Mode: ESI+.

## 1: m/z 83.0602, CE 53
"53.0564","170"|"54.0607","177"|"56.0499","999" [C3H6N+]|"61.0812","185"
Assignment: Likely formula C4H6N2 ([M+H]+, ion C4H7N2+). Confidence 0.77. Eluted at 5.0 min.
Ranked candidates for C4H6N2 [M+H]+: 0.40 Fomepizole, Cc1cn[nH]c1; 0.12 1-Methylimidazole, Cn1ccnc1; 0.05 4-methylimidazole, Cc1cnc[nH]1; 0.43 none of these

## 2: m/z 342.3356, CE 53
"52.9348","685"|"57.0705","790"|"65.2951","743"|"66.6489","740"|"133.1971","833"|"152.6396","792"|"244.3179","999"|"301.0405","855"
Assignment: Tentative composition C21H44NO2+. Some main peaks are unassigned, so the spectrum may be mixed. Eluted at 5.0 min.

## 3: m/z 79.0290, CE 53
"52.0187","999" [C3H2N+]|"52.7125","159"|"66.2011","148"|"70.3337","148"
Assignment: Composition C4H3N2+; not identified further. This scan alone may not settle the call. Confidence 0.91. Eluted at 5.0 min.
Ranked candidates for C4H2N2 [M+H]+: 0.10 fumaronitrile, N#CC=CC#N; 0.03 2,6-diazabicyclo[2.2.0]hexa-1(6),2,4-triene, c1nc2ncc1-2; 0.87 none of these

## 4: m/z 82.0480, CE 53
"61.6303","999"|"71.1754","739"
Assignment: Composition C4H5N2+; not identified further. The selected precursor is its M+1 isotope peak. Eluted at 5.0 min.

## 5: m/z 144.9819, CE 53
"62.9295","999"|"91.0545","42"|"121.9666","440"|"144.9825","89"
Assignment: Reads as inorganic or metal-containing ion. Confidence 0.80. Eluted at 5.0 min.

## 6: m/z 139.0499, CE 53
"66.0343","231" [C4H4N+]|"84.9548","97"|"93.0450","999" [C5H5N2+]|"95.0604","175" [C5H7N2+]|"107.9524","91"|"121.0400","713" [C6H5N2O+]|"139.0505","586" [precursor]
Assignment: [M+H]+ of C6H6N2O2; best candidate, uncertain: Urocanic acid, O=C(O)C=Cc1cnc[nH]1. Likely class: Azoles. Confidence 0.61. Eluted at 5.0 min.
Ranked candidates for C6H6N2O2 [M+H]+: 0.61 Urocanic acid, O=C(O)C=Cc1cnc[nH]1; 0.39 none of these

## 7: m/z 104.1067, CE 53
"58.0656","278" [C3H8N+]|"59.0733","48"|"60.0812","631" [C3H10N+]|"104.1073","999" [precursor]
Assignment: Tentatively Choline, C[N+](C)(C)CCO or a related isomer (C5H14NO, [M]+). Likely class: Organonitrogen compounds. Confidence 0.62. Eluted at 5.0 min.
Ranked candidates for C5H14NO [M]+: 0.47 Choline, C[N+](C)(C)CCO; 0.53 none of these

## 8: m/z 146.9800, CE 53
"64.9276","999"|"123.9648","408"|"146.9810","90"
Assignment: Reads as inorganic or metal-containing ion. Confidence 0.80. Eluted at 5.0 min.

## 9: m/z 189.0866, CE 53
"56.0499","130" [C3H6N+]|"58.9953","72"|"83.0605","42" [C4H7N2+]|"84.0447","999" [C4H6NO+]|"120.9033","41"|"130.0503","430" [C5H8NO3+]|"153.0716","56"|"154.0805","53"
Assignment: [M+H]+ of C7H12N2O4; best candidate, uncertain: Aceglutamide, CC(=O)NC(CCC(N)=O)C(=O)O. Likely class: Carboxylic acids and derivatives. Confidence 0.67. Eluted at 5.0 min.
Ranked candidates for C7H12N2O4 [M+H]+: 0.67 Aceglutamide, CC(=O)NC(CCC(N)=O)C(=O)O; 0.33 none of these

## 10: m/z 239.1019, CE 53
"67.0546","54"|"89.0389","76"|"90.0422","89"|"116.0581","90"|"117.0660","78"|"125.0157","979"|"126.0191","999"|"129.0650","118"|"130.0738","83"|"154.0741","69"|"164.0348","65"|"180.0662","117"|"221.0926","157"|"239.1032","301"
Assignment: Composition C13H17ClNO+; not identified further. The selected precursor is its M+1 isotope peak. Eluted at 5.1 min.

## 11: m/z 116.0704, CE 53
"70.0654","999" [C4H8N+]|"71.0131","262" [C3H3O2+]|"88.0394","218" [C3H6NO2+]|"116.0710","141" [precursor]
Assignment: Likely formula C5H9NO2 ([M+H]+, ion C5H10NO2+). Likely class: Carboxylic acids and derivatives. Confidence 0.88. Eluted at 5.1 min.
Ranked candidates for C5H9NO2 [M+H]+: 0.41 Proline, O=C(O)C1CCCN1; 0.59 none of these

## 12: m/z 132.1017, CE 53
"57.9474","183"|"86.0967","999" [C5H12N+]|"108.8552","208"|"112.0943","213"
Assignment: Likely formula C6H13NO2 ([M+H]+, ion C6H14NO2+). Likely class: Carboxylic acids and derivatives. Confidence 0.77. Eluted at 5.1 min.
Ranked candidates for C6H13NO2 [M+H]+: 0.27 Isoleucine, CCC(C)C(N)C(=O)O; 0.05 Leucine, CC(C)CC(N)C(=O)O; 0.68 none of these

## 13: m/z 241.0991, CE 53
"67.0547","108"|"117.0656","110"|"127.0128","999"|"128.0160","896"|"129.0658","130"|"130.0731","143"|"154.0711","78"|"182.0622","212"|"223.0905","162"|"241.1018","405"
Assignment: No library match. No confident formula. Neutral losses: H2O to 223.0905. Eluted at 5.1 min.

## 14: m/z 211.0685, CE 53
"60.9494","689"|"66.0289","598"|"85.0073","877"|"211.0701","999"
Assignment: Composition C7H12N2NaO4+; not identified further. Another ion of the same compound would help confirm this. Some main peaks are unassigned, so the spectrum may be mixed. Eluted at 5.1 min.

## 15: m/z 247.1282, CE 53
"55.0547","318" [C4H7+]|"70.0653","105" [C4H8N+]|"80.0497","139" [C5H6N+]|"82.0654","999" [C5H8N+]|"82.0696","139"|"100.1213","110"|"128.0699","142"|"141.1026","157" [C7H13N2O+]|"236.9769","132"|"237.1653","136"
Assignment: Likely formula C10H18N2O5 ([M+H]+, ion C10H19N2O5+). Likely class: Carboxylic acids and derivatives. Confidence 0.73. Eluted at 5.2 min.

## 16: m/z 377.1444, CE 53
"53.0390","109" [C4H5+]|"63.9700","118"|"69.0338","209" [C4H5O+]|"91.0547","178" [C7H7+]|"91.9508","336"|"103.0544","491" [C8H7+]|"116.0498","198" [C8H6N+]|"118.0656","238" [C8H8N+]|"145.0768","186" [C9H9N2+]|"172.0876","261" [C10H10N3+]|"186.0718","119" [C3H12N3O6+]|"216.0786","136" [C13H12O3+•]|"243.0885","395" [C12H11N4O2+]|"377.1464","999" [precursor]
Assignment: Likely Riboflavin, Cc1cc2nc3c(=O)[nH]c(=O)nc-3n(CC(O)C(O)C(O)CO)c2cc1C (C17H20N4O6, [M+H]+). Likely class: Pteridines and derivatives. Confidence 0.83. Eluted at 5.2 min.
Ranked candidates for C17H20N4O6 [M+H]+: 0.83 Riboflavin, Cc1cc2nc3c(=O)[nH]c(=O)nc-3n(CC(O)C(O)C(O)CO)c2cc1C; 0.17 none of these

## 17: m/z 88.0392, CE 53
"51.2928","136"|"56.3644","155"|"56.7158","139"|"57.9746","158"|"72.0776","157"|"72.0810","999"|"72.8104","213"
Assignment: Tentative composition C3H6NO2+. Some main peaks are unassigned, so the spectrum may be mixed. Eluted at 5.2 min.

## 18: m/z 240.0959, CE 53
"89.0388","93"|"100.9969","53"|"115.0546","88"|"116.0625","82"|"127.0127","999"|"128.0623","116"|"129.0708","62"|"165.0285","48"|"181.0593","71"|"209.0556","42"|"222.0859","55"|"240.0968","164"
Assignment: Composition C13H17ClNO+; not identified further. The selected precursor is its M+2 isotope peak. Eluted at 5.3 min.

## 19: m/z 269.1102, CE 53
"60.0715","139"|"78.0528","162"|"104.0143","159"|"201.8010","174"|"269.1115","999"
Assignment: Composition C10H18N2NaO5+; not identified further. Another ion of the same compound would help confirm this. Eluted at 5.3 min.

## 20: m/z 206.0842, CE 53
"58.9955","889" [C2H3S+]|"59.0497","757" [C3H7O+]|"126.8497","471"|"143.9748","457"|"148.0433","999" [C5H10NO2S+]
Assignment: Tentative composition C8H16NO3S+. Confidence 0.66. Eluted at 5.3 min.

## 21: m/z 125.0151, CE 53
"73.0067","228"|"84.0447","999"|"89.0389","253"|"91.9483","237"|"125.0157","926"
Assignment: Tentative composition C7H6Cl+. This scan alone may not settle the call. Eluted at 5.3 min.

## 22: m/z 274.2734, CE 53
"55.0547","999" [C4H7+]|"58.0656","715" [C3H8N+]|"62.0604","360" [C2H8NO+]|"69.0702","380" [C5H9+]|"98.1256","238"|"274.2748","739" [precursor]
Assignment: Tentative composition C16H36NO2+. Confidence 0.68. Eluted at 5.3 min.

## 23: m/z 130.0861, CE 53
"56.0499","210" [C3H6N+]|"57.0705","67" [C4H9+]|"84.0446","999" [C4H6NO+]|"84.0813","91" [C5H10N+]
Assignment: [M+H]+ of C6H11NO2; best candidate, uncertain: Pipecolic acid, O=C(O)C1CCCCN1. Likely class: Carboxylic acids and derivatives. Confidence 0.65. The spectrum may be mixed. Eluted at 5.3 min.
Ranked candidates for C6H11NO2 [M+H]+: 0.65 Pipecolic acid, O=C(O)C1CCCCN1; 0.35 none of these

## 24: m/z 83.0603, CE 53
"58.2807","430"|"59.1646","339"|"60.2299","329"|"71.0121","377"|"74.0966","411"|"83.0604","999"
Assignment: Composition C4H7N2+; not identified further. This scan alone may not settle the call. Some main peaks are unassigned, so the spectrum may be mixed. Eluted at 5.3 min.

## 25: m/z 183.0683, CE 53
"55.0547","999" [C4H7+]|"72.4500","270"|"76.4852","302"|"83.0494","763" [C5H7O+]|"90.6112","325"|"95.7339","320"|"101.0603","580" [C5H9O2+]|"143.6029","374"
Assignment: Tentative composition C6H15O4S+. Confidence 0.74. Eluted at 5.3 min.

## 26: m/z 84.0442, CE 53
"56.0500","370" [C3H6N+]|"76.4809","39"|"78.3731","38"|"84.0447","999" [precursor]
Assignment: Likely formula C4H5NO ([M+H]+, ion C4H6NO+). This scan alone may not settle the call. Confidence 0.75. The spectrum may be mixed. Eluted at 5.3 min.

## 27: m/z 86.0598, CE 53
"56.0500","256" [C3H6N+]|"57.0577","79"|"58.0656","386" [C3H8N+]|"66.8944","76"|"71.0732","374"|"84.0766","69"|"86.0603","999" [precursor]
Assignment: Likely formula C4H7NO ([M+H]+, ion C4H8NO+). Confidence 0.87. Eluted at 5.3 min.
Ranked candidates for C4H7NO [M+H]+: 0.13 2-Pyrrolidinone, OC1=NCCC1; 0.04 1-(aziridin-1-yl)ethanone, CC(=O)N1CC1; 0.83 none of these

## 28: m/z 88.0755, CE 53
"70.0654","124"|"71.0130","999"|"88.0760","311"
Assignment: Composition C4H10NO+; not identified further. This scan alone may not settle the call. Some main peaks are unassigned, so the spectrum may be mixed. The spectrum may be mixed. Eluted at 5.3 min.

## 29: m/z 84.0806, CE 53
"56.0500","999" [C3H6N+]|"59.2695","93"|"73.2050","98"|"84.0812","236" [precursor]
Assignment: Likely formula C5H9N ([M+H]+, ion C5H10N+). This scan alone may not settle the call. Confidence 0.71. The spectrum may be mixed. Eluted at 5.3 min.
Ranked candidates for C5H9N [M+H]+: 0.29 Pentanenitrile, CCCCC#N; 0.06 2-Methylbutyronitrile, CCC(C)C#N; 0.03 1-methyl-1-azaspiro[2.2]pentane, CN1CC12CC2; 0.62 none of these

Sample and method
Organism or sample type: Rattus norvegicus
Mass spectrometer: Thermo Q Exactive Orbitrap
Sample: material: serum; time: 3 weeks treatment; treatment: fluoxetine; dose: 15 mg/kg/day; health: chronic social isolation (depression model); chromatography: HILIC; SeQuant ZIC-HILIC (150 x 2.1mm,5um)
Study: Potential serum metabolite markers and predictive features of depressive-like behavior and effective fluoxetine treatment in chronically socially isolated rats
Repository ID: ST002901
